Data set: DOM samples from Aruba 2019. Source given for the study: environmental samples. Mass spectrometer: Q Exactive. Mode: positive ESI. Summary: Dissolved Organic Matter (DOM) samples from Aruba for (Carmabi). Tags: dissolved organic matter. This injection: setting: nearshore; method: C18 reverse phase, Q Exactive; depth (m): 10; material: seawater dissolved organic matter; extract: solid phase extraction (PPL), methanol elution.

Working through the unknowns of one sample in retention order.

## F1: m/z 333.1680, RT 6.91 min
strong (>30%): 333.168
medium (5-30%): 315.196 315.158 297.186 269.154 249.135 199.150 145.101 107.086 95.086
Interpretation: Mass differences fit H2O to 315.158. By mass alone: 107.086 C8H11+, 95.086 C7H11+. No confident formula. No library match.

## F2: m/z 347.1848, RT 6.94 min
strong (>30%): 347.184 [precursor] 329.174 [C20H25O4+ loss of H2O]
medium (5-30%): 311.164 301.179 283.168 145.101 [C11H13+] 119.086 [C9H11+] 107.086 [C8H11+] 95.086 [C7H11+] 81.070 [C6H9+]
Interpretation: Ion C20H27O5+, likely [M+H]+ of C20H26O5; structure open.

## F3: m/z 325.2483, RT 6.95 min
strong (>30%): 290.211 [C18H28NO2+ loss of H2O + NH3] 273.185 272.201 [C18H26NO+ loss of 2 H2O + NH3] 255.174
medium (5-30%): 325.249 [precursor] 237.164 175.112 [C12H15O+ loss of C6H18N2O2] 161.096 [C11H13O+ loss of C7H20N2O2] 147.117 [C11H15+ loss of C7H18N2O3] 133.101 [C10H13+ loss of C8H20N2O3]
Interpretation: Ion C18H33N2O3+, likely [M+H]+ of C18H32N2O3; structure open. A better scan would help confirm this.

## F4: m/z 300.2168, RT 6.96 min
strong (>30%): 241.143 [C13H21O4+ loss of C3H9N] 144.102 [C7H14NO2+ loss of C9H16O2]
medium (5-30%): 300.216 [precursor] 171.065 [C8H11O4+ loss of C8H19N] 169.086 [C9H13O3+ loss of C7H17NO] 139.112 [C9H15O+ loss of C7H15NO3] 111.117 [C8H15+ loss of C8H15NO4]
weak (<5%): 283.153 265.143 219.138
Interpretation: Composition C16H30NO4+; not identified further. Likely class: Fatty Acyls.

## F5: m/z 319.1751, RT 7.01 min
strong (>30%): 101.060 [C5H9O2+]
medium (5-30%): 247.117 [C11H19O6+ loss of C4H8O] 147.065 [C6H11O4+ loss of C9H16O3] 129.055 [C6H9O3+ loss of C9H18O4] 111.044 [C6H7O2+]
weak (<5%): 301.216 109.102 83.050
Interpretation: Ion C15H27O7+, likely [M+H]+ of C15H26O7; structure open.
Candidates for C15H26O7 [M+H]+, with the chance of each: 5-[6-(4-hydroxybutoxy)-6-oxohexanoyl]oxypentanoic acid, O=C(O)CCCCOC(=O)CCCCC(=O)OCCCCO: 0.14; other: 0.86

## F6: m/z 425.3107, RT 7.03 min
strong (>30%): 117.091 [C6H13O2+]
medium (5-30%): 175.133 [C9H19O3+] 115.076 [C6H11O2+] 99.081 [C6H11O+] 95.050 [C6H7O+]
weak (<5%): 233.175 [C12H25O4+ loss of C9H20O4] 121.101 [C9H13+] 119.086 [C9H11+] 97.065 [C6H9O+] 93.070 [C7H9+]
Interpretation: [M+H]+ of C21H44O8; probably PPG (7), CC(O)COC(C)COC(C)COC(C)COC(C)COC(C)COC(C)CO or a near isomer. Likely class: Organooxygen compounds.
Candidates for C21H44O8 [M+H]+, with the chance of each: PPG (7), CC(O)COC(C)COC(C)COC(C)COC(C)COC(C)COC(C)CO: 0.29; CC(O)COCC(C)OCC(C)OCC(C)OCC(C)OCC(C)OCC(C)O: 0.05; OCCCOCCCOCCCOCCCOCCCOCCCOCCCO: 0.04; other: 0.62

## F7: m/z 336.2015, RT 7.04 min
strong (>30%): 247.117 [C11H19O6+ loss of C4H11NO] 101.060 [C5H9O2+]
medium (5-30%): 319.154 301.143 300.161 273.149 147.065 [C6H11O4+ loss of C9H19NO3] 129.055 [C6H9O3+] 121.065 [C8H9O+] 111.044 [C6H7O2+]
Interpretation: Ion C15H30NO7+, likely [M+NH4]+ of C15H26O7; structure open.
Candidates for C15H26O7 [M+NH4]+, with the chance of each: 5-[6-(4-hydroxybutoxy)-6-oxohexanoyl]oxypentanoic acid, O=C(O)CCCCOC(=O)CCCCC(=O)OCCCCO: 0.19; other: 0.81

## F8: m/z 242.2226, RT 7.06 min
strong (>30%): 242.223 [precursor]
medium (5-30%): 154.134 [C8H16N3+ loss of C5H12O] 140.118 [C7H14N3+ loss of C6H14O]
weak (<5%): 225.148 210.196 [C12H24N3+ loss of CH4O] 207.138 165.127 147.117 107.086 [C8H11+ loss of C5H17N3O] 99.044
Interpretation: Ion C13H28N3O+, likely [M+H]+ of C13H27N3O; structure open. A better scan would help confirm this.

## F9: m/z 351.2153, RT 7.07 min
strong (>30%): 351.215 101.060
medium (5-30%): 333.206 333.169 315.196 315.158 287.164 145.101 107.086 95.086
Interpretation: Mass differences fit H2O to 333.206, 2 H2O to 315.196. By mass alone: 145.101 C11H13+, 107.086 C8H11+, 101.060 C5H9O2+, 95.086 C7H11+. No confident formula. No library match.

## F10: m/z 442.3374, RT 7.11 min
strong (>30%): 175.133 [C9H19O3+] 117.091 [C6H13O2+]
medium (5-30%): 425.311 [C21H45O8+ loss of NH3] 251.185 [C12H27O5+ loss of C9H21NO3] 233.175 [C12H25O4+] 115.076 [C6H11O2+] 99.081 [C6H11O+]
weak (<5%): 101.097
Interpretation: Likely PPG (7), CC(O)COC(C)COC(C)COC(C)COC(C)COC(C)COC(C)CO (C21H44O8, [M+NH4]+). Likely class: Organooxygen compounds.
Candidates for C21H44O8 [M+NH4]+, with the chance of each: PPG (7), CC(O)COC(C)COC(C)COC(C)COC(C)COC(C)COC(C)CO: 0.76; CC(O)COCC(C)OCC(C)OCC(C)OCC(C)OCC(C)OCC(C)O: 0.04; other: 0.20

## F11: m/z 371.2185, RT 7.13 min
strong (>30%): 371.220 [precursor] 285.171 [C16H21N4O+ loss of C3H6N2O] 199.123 [C13H15N2+ loss of C6H12N4O2] 106.066 [C7H8N+]
medium (5-30%): 311.150 241.121 225.103 [C14H13N2O+ loss of C5H14N4O] 192.113 [C10H14N3O+ loss of C9H13N3O]
weak (<5%): 101.060 [C5H9O2+] 87.056 [C3H7N2O+]
Interpretation: [M+H]+ of C19H26N6O2; best candidate, uncertain: CN(C)NC(=O)Nc1ccc(Cc2ccc(NC(=O)NN(C)C)cc2)cc1. Likely class: Benzene and substituted derivatives.
Candidates for C19H26N6O2 [M+H]+, with the chance of each: CN(C)NC(=O)Nc1ccc(Cc2ccc(NC(=O)NN(C)C)cc2)cc1: 0.52; CN(C)NC(=O)Nc1ccccc1Cc1ccccc1NC(=O)NN(C)C: 0.05; other: 0.43

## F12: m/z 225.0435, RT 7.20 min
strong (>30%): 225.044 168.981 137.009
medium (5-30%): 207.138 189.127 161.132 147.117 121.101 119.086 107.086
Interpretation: Mass differences fit C4H8 to 168.981. No confident formula. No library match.

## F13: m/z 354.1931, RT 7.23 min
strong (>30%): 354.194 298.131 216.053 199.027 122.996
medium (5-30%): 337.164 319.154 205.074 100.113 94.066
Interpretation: Mass differences fit C4H8 to 298.131. By mass alone: 100.113 C6H14N+, 94.066 C6H8N+. Candidate ion formulas, none certain: C18H29ClN3O2+ (score 0.17, explains 61%). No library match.

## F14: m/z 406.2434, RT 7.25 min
strong (>30%): 388.220 215.128 [C11H19O4+ loss of C8H17NO4] 204.110 203.107 [C13H15O2+]
medium (5-30%): 389.199 371.184 268.178 186.100 185.096 [C13H13O+] 129.055 [C6H9O3+]
Interpretation: Tentative composition C19H36NO8+.

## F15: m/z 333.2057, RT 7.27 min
strong (>30%): 333.204 [precursor] 315.195 315.158 159.117 [C12H15+ loss of C8H14O4] 133.101 [C10H13+] 119.086 [C9H11+] 109.102 [C8H13+] 107.086 [C8H11+] 95.086 [C7H11+] 81.071 [C6H9+]
Interpretation: Composition C20H29O4+; not identified further.

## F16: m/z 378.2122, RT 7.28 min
strong (>30%): 215.128 [C11H19O4+ loss of C6H13NO4]
medium (5-30%): 147.065 [C6H11O4+] 129.055 [C6H9O3+] 111.044 [C6H7O2+] 101.060 [C5H9O2+]
Interpretation: Ion C17H32NO8+, likely [M+NH4]+ of C17H28O8; structure open. Likely class: Carboxylic acids and derivatives.
Candidates for C17H28O8 [M+NH4]+, with the chance of each: CC(C)(COC(=O)CCCCC(=O)O)COC(=O)CCCCC(=O)O: 0.30; 6-[5-(5-carboxypentanoyloxy)pentoxy]-6-oxohexanoic acid, O=C(O)CCCCC(=O)OCCCCCOC(=O)CCCCC(=O)O: 0.10; 6-[3-(5-carboxypentanoyloxy)pentoxy]-6-oxohexanoic acid, CCC(CCOC(=O)CCCCC(=O)O)OC(=O)CCCCC(=O)O: 0.07; 6-[4-(5-carboxypentanoyloxy)pentoxy]-6-oxohexanoic acid, CC(CCCOC(=O)CCCCC(=O)O)OC(=O)CCCCC(=O)O: 0.04; other: 0.49

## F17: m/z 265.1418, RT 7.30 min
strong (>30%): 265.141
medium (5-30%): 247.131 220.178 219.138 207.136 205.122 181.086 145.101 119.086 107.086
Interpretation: Mass differences fit H2O to 247.131. By mass alone: 145.101 C11H13+, 119.086 C9H11+, 107.086 C8H11+. No confident formula. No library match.

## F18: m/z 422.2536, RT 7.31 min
strong (>30%): 387.221 215.127 203.107 [C13H15O2+] 185.096 [C13H13O+]
medium (5-30%): 405.191 387.177 369.169 359.186 [C21H27O5+ loss of C2H9NO] 341.174 111.044 [C6H7O2+]
Interpretation: Ion C23H36NO6+, likely [M+NH4]+ of C23H32O6; structure open.

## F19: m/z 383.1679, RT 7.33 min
strong (>30%): 383.168 [precursor]
medium (5-30%): 366.198 348.189 242.018 230.002 229.002 159.117 [C12H15+] 133.102 [C10H13+] 119.086 [C9H11+] 107.086 [C8H11+]
Interpretation: Ion C17H28NaO8+, likely [M+Na]+ of C17H28O8; structure open. Likely class: Carboxylic acids and derivatives. This ion alone may not settle the call.

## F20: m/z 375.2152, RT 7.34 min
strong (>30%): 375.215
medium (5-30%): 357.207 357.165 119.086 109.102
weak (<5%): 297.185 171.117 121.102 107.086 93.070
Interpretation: By mass alone: 171.117 C13H15+, 121.102 C9H13+, 119.086 C9H11+, 109.102 C8H13+, 107.086 C8H11+, 93.070 C7H9+. No confident formula. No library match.

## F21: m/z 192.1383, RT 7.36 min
strong (>30%): 192.138 [precursor] 119.049 [C8H7O+ (*C(=O)c1cccc(C)c1)]
medium (5-30%): 100.076 [C5H10NO+ (*C(=O)N(CC)CC)]
weak (<5%): 91.055 [C7H7+ (*c1cccc(C)c1)]
Interpretation: Likely DEET, CCN(CC)C(=O)c1cccc(C)c1 (C12H17NO, [M+H]+). Likely class: Benzene and substituted derivatives.
Candidates for C12H17NO [M+H]+, with the chance of each: DEET, CCN(CC)C(=O)c1cccc(C)c1: 0.73; other: 0.27

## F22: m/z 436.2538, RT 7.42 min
strong (>30%): 201.112 [C10H17O4+] 147.065 [C6H11O4+ (*OC(=O)CCCCC(=O)O)] 129.055 [C6H9O3+] 111.044 [C6H7O2+]
medium (5-30%): 401.218 [C20H33O8+ loss of H2O + NH3] 329.159 183.102 [C10H15O3+] 101.060 [C5H9O2+ (*CCCCC(=O)O)]
weak (<5%): 83.050 [C5H7O+]
Interpretation: Likely (AA-BD)2 linear, O=C(O)CCCCC(=O)OCCCCOC(=O)CCCCC(=O)OCCCCO (C20H34O9, [M+NH4]+). Likely class: Hydroxy acids and derivatives.
Candidates for C20H34O9 [M+NH4]+, with the chance of each: (AA-BD)2 linear, O=C(O)CCCCC(=O)OCCCCOC(=O)CCCCC(=O)OCCCCO: 0.82; other: 0.18

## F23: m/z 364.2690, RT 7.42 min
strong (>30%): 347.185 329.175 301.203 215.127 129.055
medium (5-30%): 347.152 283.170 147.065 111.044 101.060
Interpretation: Composition C18H38NO6+; not identified further. A better scan would help confirm this.

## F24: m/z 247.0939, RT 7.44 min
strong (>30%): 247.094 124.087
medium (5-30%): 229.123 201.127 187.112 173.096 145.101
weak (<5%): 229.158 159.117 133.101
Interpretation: Ion C12H16NaO4+, likely [M+Na]+ of C12H16O4; structure open.

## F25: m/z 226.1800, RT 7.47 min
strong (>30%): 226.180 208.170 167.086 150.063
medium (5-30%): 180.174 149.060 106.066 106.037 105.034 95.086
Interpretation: Composition C13H24NO2+; not identified further.

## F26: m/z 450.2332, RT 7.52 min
strong (>30%): 433.207 [C20H33O10+ loss of NH3] 155.070 [C8H11O3+]
medium (5-30%): 389.181 [C18H29O9+ loss of C2H7NO] 217.107 [C10H17O5+] 173.081 [C8H13O4+] 111.044 [C6H7O2+] 83.050 [C5H7O+]
weak (<5%): 129.055 127.076
Interpretation: Likely 1,4,7,14,17,20-hexaoxacyclohexacosane-8,13,21,26-tetrone, O=C1CCCCC(=O)OCCOCCOC(=O)CCCCC(=O)OCCOCCO1 (C20H32O10, [M+NH4]+). Likely class: Carboxylic acids and derivatives.
Candidates for C20H32O10 [M+NH4]+, with the chance of each: 1,4,7,14,17,20-hexaoxacyclohexacosane-8,13,21,26-tetrone, O=C1CCCCC(=O)OCCOCCOC(=O)CCCCC(=O)OCCOCCO1: 0.73; other: 0.27

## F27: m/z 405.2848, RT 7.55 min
strong (>30%): 387.217 387.178 277.216 [C18H29O2+ loss of C3H12O5] 268.979 267.174 255.175 123.081 [C8H11O+] 107.086 [C8H11+] 95.086 [C7H11+] 93.070 [C7H9+]
Interpretation: Ion C21H41O7+, likely [M+H]+ of C21H40O7; structure open. Likely class: Fatty Acyls. A better scan would help confirm this.

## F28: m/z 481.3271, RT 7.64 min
strong (>30%): 428.279 [C26H38NO4+ loss of 2 H2O + NH3] 410.270 [C26H36NO3+ loss of H9NO3] 335.237 [C24H31O+ loss of C2H14N2O5] 317.226 [C24H29+ loss of C2H16N2O6]
medium (5-30%): 464.302 [C26H42NO6+ loss of NH3] 446.291 [C26H40NO5+ loss of H2O + NH3] 353.247 253.159 [C18H21O+] 235.148 [C18H19+] 227.143 [C16H19O+]
Interpretation: [M+NH4]+ of C26H41NO6; a weak lead is 7-oxo-glycodeoxycholate, CC(CCC(=O)NCC(=O)O)C1CCC2C3C(=O)CC4CC(O)CCC4(C)C3CC(O)C12C or something close to it. Likely class: Steroids and steroid derivatives.
Candidates for C26H41NO6 [M+NH4]+, with the chance of each: 7-oxo-glycodeoxycholate, CC(CCC(=O)NCC(=O)O)C1CCC2C3C(=O)CC4CC(O)CCC4(C)C3CC(O)C12C: 0.41; other: 0.59

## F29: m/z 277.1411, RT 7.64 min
strong (>30%): 277.142 [precursor] 123.042 [C5H8NaO2+ loss of C9H14O2]
medium (5-30%): 259.169 259.133 165.052 [C7H10NaO3+ loss of C7H12O] 133.101 [C10H13+ loss of C4H9NaO4] 119.086 [C9H11+ loss of C5H11NaO4] 95.086 [C7H11+ loss of C7H11NaO4] 93.071 [C7H9+ loss of C7H13NaO4] 81.071 [C6H9+ loss of C8H13NaO4]
Interpretation: Ion C14H22NaO4+, likely [M+Na]+ of C14H22O4; structure open.

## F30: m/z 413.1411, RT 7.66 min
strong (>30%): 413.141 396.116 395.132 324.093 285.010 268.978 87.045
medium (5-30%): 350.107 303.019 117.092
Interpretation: Mass differences fit NH3 to 396.116, H2O to 395.132. By mass alone: 117.092 C6H13O2+, 87.045 C4H7O2+. Candidate ion formulas, none certain: C15H29N2O7S2+ (score 0.31, explains 81%). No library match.

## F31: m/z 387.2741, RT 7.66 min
strong (>30%): 284.258 277.216 [C18H29O2+ loss of C3H10O4] 266.248 95.086 [C7H11+]
medium (5-30%): 369.169 133.101 [C10H13+] 121.101 [C9H13+] 109.102 [C8H13+] 107.086 [C8H11+] 81.071 [C6H9+]
Interpretation: Tentative composition C21H39O6+. A better scan would help confirm this.

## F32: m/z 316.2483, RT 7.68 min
strong (>30%): 281.175 274.092 263.165 155.107 [C9H15O2+ loss of C8H19NO2] 123.081 [C8H11O+ loss of C9H23NO3] 115.076 [C6H11O2+] 109.102 [C8H13+] 99.044 [C5H7O2+] 97.065 [C6H9O+] 95.086 [C7H11+]
Interpretation: Ion C17H34NO4+, likely [M+NH4]+ of C17H30O4; structure open.

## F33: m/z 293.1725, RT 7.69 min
strong (>30%): 293.172 [precursor] 275.162 [C15H24NaO3+ loss of H2O] 205.156 [C12H22NaO+ loss of C3H4O3] 195.084 139.021
medium (5-30%): 275.093 231.172 [C14H24NaO+ loss of CH2O3] 219.026 181.069 111.117 [C8H15+ loss of C7H11NaO4]
Interpretation: Ion C15H26NaO4+, likely [M+Na]+ of C15H26O4; structure open. A better scan would help confirm this.

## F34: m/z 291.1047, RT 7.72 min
strong (>30%): 291.105 [precursor] 273.094 [C16H17O2S+ loss of H2O] 217.032 [C12H9O2S+ loss of C4H10O]
medium (5-30%): 197.063 [C10H13O2S+ loss of C6H6O]
weak (<5%): 273.180 273.147 199.021 149.096 [C10H13O+ loss of C6H6O2S] 119.086 [C9H11+ loss of C7H8O3S] 107.086
Interpretation: Tentative composition C16H19O3S+.
